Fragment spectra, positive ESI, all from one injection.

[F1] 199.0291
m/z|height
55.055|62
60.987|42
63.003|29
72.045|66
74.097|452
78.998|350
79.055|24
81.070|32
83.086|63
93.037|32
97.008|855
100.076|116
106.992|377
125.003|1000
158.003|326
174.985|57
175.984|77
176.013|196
Small ions: 72.045 C3H6NO+, 55.055 C4H7+. Formula: undetermined. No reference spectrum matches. It comes off at 1.6 min.

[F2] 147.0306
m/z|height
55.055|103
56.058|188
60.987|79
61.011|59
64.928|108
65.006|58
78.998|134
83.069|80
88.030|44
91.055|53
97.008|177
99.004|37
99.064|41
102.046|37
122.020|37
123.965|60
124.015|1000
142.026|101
Small ions: 55.055 C4H7+. Formula: undetermined. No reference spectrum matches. It comes off at 1.7 min.

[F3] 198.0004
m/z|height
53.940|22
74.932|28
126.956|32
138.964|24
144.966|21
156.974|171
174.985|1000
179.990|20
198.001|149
Likely inorganic or metal-containing ion. It comes off at 1.8 min.

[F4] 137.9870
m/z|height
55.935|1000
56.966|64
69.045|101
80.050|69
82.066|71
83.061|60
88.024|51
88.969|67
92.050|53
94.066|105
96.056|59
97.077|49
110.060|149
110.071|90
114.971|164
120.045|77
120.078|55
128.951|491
Likely inorganic or metal-containing ion. It comes off at 1.9 min.

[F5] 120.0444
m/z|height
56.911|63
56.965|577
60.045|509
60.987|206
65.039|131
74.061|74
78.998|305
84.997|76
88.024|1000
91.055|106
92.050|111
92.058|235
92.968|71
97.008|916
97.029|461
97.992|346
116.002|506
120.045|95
Mass differences fit CO to 92.050. Ion formula probably C7H6NO+. The call may need more than this one scan. Much of the strong signal is not assigned to this ion. It comes off at 2.0 min.

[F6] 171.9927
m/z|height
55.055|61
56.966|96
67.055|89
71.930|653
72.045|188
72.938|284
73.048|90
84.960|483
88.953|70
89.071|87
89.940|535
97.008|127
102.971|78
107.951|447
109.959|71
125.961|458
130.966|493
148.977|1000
Likely inorganic or metal-containing ion. It comes off at 2.0 min.

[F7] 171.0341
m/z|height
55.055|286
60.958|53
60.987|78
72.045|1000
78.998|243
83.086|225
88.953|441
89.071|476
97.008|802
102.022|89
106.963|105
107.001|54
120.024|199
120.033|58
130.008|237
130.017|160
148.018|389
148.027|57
Small ions: 55.055 C4H7+. Formula: undetermined. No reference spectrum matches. It comes off at 2.0 min.

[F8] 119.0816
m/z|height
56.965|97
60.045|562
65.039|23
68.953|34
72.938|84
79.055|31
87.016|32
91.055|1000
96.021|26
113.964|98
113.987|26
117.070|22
Ion formula probably C4H11N2O2+. Much of the strong signal is not assigned to this ion. It comes off at 2.1 min.

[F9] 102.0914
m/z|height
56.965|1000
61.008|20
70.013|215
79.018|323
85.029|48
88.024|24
Composition C5H12NO+; not identified further. A better scan would help confirm this. Much of the strong signal is not assigned to this ion. It comes off at 2.2 min.

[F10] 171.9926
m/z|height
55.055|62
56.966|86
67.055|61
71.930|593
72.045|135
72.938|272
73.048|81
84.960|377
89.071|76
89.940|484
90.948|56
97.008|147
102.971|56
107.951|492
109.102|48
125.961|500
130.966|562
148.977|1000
Likely inorganic or metal-containing ion. It comes off at 2.3 min.

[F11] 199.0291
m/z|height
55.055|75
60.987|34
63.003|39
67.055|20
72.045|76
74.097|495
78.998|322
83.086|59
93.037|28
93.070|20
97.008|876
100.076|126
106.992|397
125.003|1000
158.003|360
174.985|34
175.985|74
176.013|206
Small ions: 72.045 C3H6NO+, 55.055 C4H7+. Formula: undetermined. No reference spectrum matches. It comes off at 2.4 min.

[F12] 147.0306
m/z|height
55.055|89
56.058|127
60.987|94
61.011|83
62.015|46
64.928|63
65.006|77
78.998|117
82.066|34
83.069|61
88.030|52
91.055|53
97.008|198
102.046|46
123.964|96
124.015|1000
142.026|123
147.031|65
Small ions: 55.055 C4H7+. Formula: undetermined. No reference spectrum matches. It comes off at 2.4 min.

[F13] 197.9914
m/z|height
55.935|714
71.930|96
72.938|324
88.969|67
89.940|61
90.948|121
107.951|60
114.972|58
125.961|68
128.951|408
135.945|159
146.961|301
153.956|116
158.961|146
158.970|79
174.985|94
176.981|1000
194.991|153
Likely inorganic or metal-containing ion. It comes off at 2.4 min.

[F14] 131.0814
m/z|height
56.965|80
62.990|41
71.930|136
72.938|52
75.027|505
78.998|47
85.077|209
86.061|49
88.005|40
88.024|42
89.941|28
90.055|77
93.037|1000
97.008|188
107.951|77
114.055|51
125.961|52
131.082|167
Mass differences fit CH2O2 to 85.077. Main product ions: 114.055 C5H8NO2+, 90.055 C3H8NO2+, 86.061 C4H8NO+, 85.077 C4H9N2+. Ion formula probably C5H11N2O2+. Much of the strong signal is not assigned to this ion. It comes off at 2.5 min.

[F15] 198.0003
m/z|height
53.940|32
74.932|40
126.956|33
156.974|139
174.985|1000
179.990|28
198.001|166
Likely inorganic or metal-containing ion. It comes off at 2.5 min.

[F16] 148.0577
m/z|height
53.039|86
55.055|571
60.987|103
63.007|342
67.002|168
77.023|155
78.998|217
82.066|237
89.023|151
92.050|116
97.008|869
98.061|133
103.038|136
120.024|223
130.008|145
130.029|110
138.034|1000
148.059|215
Formula: undetermined. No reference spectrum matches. It comes off at 2.5 min.

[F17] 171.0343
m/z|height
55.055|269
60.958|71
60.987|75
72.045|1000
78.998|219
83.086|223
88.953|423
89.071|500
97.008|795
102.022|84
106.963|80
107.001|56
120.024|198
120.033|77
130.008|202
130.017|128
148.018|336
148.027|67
Small ions: 55.055 C4H7+. Formula: undetermined. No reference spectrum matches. It comes off at 2.5 min.

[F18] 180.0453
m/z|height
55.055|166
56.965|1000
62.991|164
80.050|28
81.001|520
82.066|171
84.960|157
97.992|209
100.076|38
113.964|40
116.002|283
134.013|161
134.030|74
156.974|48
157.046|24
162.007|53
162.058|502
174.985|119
Probably not a sample metabolite as such: calcium adduct ion, CaC8H12O2+. It comes off at 2.5 min.

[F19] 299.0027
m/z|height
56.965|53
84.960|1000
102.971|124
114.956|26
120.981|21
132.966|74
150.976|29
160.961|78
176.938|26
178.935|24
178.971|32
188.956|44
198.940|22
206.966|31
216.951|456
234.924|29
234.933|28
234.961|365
Likely inorganic or metal-containing ion. It comes off at 2.7 min.

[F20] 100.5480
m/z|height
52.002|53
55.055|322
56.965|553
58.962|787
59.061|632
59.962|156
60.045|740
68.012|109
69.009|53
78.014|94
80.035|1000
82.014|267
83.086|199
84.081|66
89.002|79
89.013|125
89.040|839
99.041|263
Formula: undetermined. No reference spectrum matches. It comes off at 2.7 min.

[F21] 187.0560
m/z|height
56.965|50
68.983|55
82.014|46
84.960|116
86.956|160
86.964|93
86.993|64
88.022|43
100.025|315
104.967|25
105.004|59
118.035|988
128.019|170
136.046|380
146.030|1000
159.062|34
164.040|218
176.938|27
Probably not a sample metabolite as such: magnesium adduct ion, MgC5H11N2O4+. It comes off at 2.7 min.

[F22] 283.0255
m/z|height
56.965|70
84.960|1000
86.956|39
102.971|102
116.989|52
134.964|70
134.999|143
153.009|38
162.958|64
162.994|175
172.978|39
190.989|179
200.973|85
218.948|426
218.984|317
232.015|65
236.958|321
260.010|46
Likely inorganic or metal-containing ion. It comes off at 2.7 min.

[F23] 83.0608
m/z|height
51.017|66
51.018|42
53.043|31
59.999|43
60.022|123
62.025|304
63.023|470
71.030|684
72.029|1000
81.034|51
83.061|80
Formula: undetermined. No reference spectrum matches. It comes off at 2.9 min.

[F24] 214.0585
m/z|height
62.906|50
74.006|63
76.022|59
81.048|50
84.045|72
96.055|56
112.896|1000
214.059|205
Composition C6H13KN3O3+; not identified further. Another ion of the same compound would help confirm this. Much of the strong signal is not assigned to this ion. It comes off at 3.1 min.

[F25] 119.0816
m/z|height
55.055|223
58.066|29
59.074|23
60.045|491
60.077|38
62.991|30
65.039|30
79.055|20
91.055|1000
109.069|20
Ion formula probably C4H11N2O2+. It comes off at 3.2 min.

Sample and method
Organism or sample type: Arabidopsis thaliana
MS platform: Q Exactive
Extract: methanol-water (1:1)
Treatment: wounding
Method: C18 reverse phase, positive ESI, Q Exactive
Setting: ambient light
Time: 1 h after wounding
Material: leaves
Genotype: sulfotransferase 2a mutant
Data set: Athaliana WT mutant 0-6h positive mode
